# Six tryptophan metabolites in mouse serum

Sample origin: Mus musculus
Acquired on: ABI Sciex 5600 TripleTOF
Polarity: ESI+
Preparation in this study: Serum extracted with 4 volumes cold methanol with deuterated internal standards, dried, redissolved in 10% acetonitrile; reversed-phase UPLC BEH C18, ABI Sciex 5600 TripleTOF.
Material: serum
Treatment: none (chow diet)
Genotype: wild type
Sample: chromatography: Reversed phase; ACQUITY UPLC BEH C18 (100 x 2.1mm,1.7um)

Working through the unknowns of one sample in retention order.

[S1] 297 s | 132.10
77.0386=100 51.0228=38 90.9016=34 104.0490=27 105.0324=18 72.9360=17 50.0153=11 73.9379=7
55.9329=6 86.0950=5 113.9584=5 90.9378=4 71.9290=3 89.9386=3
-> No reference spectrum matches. No confident formula.

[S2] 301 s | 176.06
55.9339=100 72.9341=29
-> Reads as inorganic or metal-containing ion. A better scan would help confirm this. (p = 0.78)

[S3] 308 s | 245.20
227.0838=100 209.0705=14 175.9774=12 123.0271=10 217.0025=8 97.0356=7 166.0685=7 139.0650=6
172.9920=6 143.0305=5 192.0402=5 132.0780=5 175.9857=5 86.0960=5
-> Reads as inorganic or metal-containing ion. A better scan would help confirm this. (p = 0.78)
